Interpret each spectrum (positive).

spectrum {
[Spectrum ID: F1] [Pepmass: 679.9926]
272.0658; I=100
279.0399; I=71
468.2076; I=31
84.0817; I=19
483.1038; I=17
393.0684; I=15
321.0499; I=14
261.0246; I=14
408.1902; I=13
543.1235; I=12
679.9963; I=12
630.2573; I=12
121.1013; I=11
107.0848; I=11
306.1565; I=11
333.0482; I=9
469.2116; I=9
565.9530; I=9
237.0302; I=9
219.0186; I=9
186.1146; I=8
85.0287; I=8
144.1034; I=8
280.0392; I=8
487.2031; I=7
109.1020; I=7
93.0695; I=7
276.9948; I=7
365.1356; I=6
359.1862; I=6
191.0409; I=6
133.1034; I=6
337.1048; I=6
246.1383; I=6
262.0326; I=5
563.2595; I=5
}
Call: By mass alone: 121.1013 C9H13+, 109.1020 C8H13+, 93.0695 C7H9+, 85.0287 C4H5O2+, 84.0817 C5H10N+. Retention time: 343 s.

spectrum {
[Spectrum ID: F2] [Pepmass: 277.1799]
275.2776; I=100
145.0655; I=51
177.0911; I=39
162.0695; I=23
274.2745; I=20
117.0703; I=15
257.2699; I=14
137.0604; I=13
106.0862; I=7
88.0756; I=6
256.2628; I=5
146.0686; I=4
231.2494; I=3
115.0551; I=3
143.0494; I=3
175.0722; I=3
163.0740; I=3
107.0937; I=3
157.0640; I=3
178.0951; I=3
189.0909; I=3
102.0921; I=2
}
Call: Tentatively 6-Gingerol, CCCCCC(O)CC(=O)CCc1ccc(O)c(OC)c1 (C17H26O4, [M+H-H2O]+). Some main peaks are unassigned, so the spectrum may be mixed. Retention time: 346 s.

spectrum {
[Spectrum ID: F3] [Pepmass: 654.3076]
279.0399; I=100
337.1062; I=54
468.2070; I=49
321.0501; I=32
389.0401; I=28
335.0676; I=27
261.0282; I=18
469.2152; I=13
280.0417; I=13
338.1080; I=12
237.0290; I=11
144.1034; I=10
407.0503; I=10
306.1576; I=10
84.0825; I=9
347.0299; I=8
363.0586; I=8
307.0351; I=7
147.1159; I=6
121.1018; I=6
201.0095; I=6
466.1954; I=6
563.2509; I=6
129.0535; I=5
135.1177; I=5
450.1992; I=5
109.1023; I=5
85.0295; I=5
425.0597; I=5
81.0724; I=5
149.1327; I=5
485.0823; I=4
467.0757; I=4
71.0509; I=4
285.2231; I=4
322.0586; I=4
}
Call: By mass alone: 135.1177 C10H15+, 121.1018 C9H13+, 109.1023 C8H13+. Retention time: 355 s.

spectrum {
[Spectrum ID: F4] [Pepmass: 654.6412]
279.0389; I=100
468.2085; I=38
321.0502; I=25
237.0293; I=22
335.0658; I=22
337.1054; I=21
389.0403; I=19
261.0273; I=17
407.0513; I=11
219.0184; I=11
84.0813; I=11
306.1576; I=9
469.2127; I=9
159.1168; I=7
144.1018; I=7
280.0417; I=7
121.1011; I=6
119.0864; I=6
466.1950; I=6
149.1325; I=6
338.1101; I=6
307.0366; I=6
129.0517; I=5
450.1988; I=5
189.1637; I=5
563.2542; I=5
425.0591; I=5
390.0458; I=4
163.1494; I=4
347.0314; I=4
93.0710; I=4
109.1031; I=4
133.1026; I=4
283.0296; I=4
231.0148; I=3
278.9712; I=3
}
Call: By mass alone: 159.1168 C12H15+, 149.1325 C11H17+, 121.1011 C9H13+, 119.0864 C9H11+, 84.0813 C5H10N+. Retention time: 356 s.

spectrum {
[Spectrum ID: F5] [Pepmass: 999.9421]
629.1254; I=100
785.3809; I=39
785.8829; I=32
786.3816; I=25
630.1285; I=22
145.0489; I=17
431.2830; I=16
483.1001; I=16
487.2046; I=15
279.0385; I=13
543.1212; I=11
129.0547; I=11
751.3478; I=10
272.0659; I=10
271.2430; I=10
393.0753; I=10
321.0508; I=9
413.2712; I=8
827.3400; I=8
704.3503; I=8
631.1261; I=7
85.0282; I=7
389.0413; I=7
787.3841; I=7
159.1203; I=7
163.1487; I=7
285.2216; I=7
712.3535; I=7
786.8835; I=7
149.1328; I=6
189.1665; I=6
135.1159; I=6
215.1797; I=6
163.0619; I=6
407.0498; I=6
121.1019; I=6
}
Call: By mass alone: 163.1487 C12H19+, 149.1328 C11H17+, 121.1019 C9H13+, 85.0282 C4H5O2+. Retention time: 357 s.

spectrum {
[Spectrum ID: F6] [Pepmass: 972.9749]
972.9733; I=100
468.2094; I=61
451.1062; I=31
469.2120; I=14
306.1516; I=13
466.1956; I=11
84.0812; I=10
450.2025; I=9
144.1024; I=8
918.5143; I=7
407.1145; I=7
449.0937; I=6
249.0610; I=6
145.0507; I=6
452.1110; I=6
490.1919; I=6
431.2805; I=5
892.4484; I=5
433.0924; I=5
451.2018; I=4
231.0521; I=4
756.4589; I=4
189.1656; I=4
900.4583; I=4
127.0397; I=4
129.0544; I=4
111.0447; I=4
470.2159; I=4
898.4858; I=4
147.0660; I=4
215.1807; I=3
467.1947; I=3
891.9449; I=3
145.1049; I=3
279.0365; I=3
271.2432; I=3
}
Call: By mass alone: 127.0397 C6H7O3+, 111.0447 C6H7O2+, 84.0812 C5H10N+. Retention time: 357 s.

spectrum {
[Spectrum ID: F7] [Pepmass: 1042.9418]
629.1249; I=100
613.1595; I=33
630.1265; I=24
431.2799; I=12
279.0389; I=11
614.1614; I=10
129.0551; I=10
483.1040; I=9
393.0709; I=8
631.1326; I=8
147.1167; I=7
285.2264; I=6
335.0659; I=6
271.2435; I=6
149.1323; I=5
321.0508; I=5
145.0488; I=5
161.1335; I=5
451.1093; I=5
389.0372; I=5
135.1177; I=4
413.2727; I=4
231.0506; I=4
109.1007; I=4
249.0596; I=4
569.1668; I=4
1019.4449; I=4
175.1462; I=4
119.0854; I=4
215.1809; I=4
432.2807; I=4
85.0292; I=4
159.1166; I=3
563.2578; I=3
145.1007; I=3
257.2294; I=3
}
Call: By mass alone: 149.1323 C11H17+, 147.1167 C11H15+. Retention time: 358 s.

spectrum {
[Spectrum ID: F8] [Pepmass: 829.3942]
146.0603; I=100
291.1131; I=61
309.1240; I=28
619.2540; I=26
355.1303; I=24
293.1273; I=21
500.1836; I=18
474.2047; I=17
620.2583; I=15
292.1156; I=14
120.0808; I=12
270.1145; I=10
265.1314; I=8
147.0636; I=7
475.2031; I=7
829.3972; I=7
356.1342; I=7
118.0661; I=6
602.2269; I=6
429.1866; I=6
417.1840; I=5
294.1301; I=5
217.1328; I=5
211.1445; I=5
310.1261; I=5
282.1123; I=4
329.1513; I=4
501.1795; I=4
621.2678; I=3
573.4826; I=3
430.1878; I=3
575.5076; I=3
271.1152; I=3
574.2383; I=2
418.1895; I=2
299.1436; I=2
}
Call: By mass alone: 120.0808 C8H10N+, 118.0661 C8H8N+. Retention time: 364 s.

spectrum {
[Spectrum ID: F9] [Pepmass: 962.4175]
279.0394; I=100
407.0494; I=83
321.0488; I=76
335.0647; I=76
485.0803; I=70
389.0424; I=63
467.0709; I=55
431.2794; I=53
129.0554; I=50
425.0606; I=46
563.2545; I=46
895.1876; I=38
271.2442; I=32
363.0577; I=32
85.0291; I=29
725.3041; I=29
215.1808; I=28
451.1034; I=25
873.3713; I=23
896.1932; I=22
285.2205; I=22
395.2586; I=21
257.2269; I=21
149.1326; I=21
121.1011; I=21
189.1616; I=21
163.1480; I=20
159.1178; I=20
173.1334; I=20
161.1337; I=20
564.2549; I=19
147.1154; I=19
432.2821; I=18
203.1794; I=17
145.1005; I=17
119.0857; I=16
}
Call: By mass alone: 173.1334 C13H17+, 163.1480 C12H19+, 161.1337 C12H17+, 159.1178 C12H15+, 149.1326 C11H17+, 129.0554 C6H9O3+, 121.1011 C9H13+, 119.0857 C9H11+, 85.0291 C4H5O2+. Retention time: 371 s.

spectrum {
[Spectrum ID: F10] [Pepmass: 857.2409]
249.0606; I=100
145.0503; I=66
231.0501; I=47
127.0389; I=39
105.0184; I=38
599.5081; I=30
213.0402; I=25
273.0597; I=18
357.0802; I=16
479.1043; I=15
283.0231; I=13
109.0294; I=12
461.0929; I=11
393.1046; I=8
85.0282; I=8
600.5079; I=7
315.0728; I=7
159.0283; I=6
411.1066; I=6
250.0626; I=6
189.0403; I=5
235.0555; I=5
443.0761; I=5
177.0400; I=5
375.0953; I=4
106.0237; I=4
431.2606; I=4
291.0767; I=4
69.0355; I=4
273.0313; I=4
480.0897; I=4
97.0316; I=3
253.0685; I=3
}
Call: By mass alone: 109.0294 C6H5O2+, 105.0184 C3H5O4+, 85.0282 C4H5O2+. Retention time: 372 s.

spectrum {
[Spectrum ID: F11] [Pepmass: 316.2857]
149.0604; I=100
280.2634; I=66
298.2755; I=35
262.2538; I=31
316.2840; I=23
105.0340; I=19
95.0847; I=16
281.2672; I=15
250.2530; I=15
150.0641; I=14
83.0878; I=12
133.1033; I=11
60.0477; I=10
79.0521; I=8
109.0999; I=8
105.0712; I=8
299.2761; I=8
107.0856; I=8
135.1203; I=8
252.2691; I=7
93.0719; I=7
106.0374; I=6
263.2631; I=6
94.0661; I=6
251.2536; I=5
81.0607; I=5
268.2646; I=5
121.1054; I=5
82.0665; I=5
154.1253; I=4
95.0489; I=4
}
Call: C18H38NO3+; most likely C18H37NO3 as [M+H]+. No structure assigned. Retention time: 375 s.

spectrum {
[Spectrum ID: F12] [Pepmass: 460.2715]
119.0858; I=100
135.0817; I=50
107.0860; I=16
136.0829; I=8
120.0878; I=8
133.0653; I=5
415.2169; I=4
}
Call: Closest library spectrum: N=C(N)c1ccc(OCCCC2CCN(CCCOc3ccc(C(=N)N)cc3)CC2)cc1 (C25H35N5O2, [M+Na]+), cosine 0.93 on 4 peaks; too weak to name it. By mass alone: 135.0817 C9H11O+, 119.0858 C9H11+, 107.0860 C8H11+. Retention time: 380 s.

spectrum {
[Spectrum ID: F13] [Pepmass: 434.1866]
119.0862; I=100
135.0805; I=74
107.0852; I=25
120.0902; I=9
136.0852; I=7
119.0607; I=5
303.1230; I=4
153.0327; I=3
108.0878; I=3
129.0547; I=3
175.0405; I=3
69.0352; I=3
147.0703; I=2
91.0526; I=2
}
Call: By mass alone: 119.0862 C9H11+, 107.0852 C8H11+. Retention time: 380 s.

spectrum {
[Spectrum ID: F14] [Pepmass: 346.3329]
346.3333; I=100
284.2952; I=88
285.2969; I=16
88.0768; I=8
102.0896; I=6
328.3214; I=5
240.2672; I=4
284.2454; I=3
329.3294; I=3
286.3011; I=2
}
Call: Tentatively 2-[2-(2-hydroxyethoxy)ethyl-tetradecylamino]ethanol, CCCCCCCCCCCCCCN(CCO)CCOCCO or a related isomer (C20H43NO3, [M+H]+). Class: Organonitrogen compounds. Confidence 0.63. Retention time: 389 s.
Candidates for C20H43NO3 [M+H]+, with the chance of each: 2-[2-(2-hydroxyethoxy)ethyl-tetradecylamino]ethanol, CCCCCCCCCCCCCCN(CCO)CCOCCO (63%); none of these (37%)
Assigned peaks: 346.3333 = C20H44NO3+ (precursor); 328.3214 = C20H42NO2+ (loss of H2O); 284.2952 = C18H38NO+ (loss of C2H6O2); 240.2672 = C16H34N+ (loss of C4H10O3); 88.0768 = C4H10NO+

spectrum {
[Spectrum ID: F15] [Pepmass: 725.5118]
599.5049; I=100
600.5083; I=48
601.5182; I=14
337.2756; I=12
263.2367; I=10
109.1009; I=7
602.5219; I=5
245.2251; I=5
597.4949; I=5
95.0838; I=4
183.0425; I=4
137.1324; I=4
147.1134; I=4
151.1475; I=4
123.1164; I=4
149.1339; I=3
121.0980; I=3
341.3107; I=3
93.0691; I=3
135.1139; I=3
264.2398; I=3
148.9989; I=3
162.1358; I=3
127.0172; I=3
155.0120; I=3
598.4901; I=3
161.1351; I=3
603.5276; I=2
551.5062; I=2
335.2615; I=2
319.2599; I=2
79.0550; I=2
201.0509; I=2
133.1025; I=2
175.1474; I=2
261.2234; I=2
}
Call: C41H74O8P+; most likely C41H73O8P as [M+H]+. No structure assigned. Confidence 0.98. Retention time: 414 s.
Candidates for C41H73O8P [M+H]+, with the chance of each: CCCCCC=CCC=CCCCCCCCC(=O)OCC(COP(=O)(O)OCC)OC(=O)CCCCCCCC=CCC=CCCCCC (30%); CCC=CCC=CCC=CCCCCCCCCCC(=O)OC(COC(=O)CCCCCCCC=CCCCCCC)COP(=O)(O)OCC (9%); none of these (61%)
Assigned peaks: 601.5182 = C39H69O4+ (loss of C2H5O4P); 599.5049 = C39H67O4+ (loss of C2H7O4P); 337.2756 = C21H37O3+; 263.2367 = C18H31O+; 245.2251 = C18H29+; 109.1009 = C8H13+

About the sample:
Source given for the study: food metagenome
Instrument: maXis
Preparation in this study: Standard ethanol extraction; C18 reversed-phase UHPLC; Bruker maXis Impact Q-TOF, positive polarity LC-MS/MS.
This injection: method: C18 RP-UHPLC, positive mode LC-MS/MS, Bruker maXis Impact; material: small red bell pepper with peel; extract: ethanol
Data set: GFOP - Food - Plate2 fruit vegetable
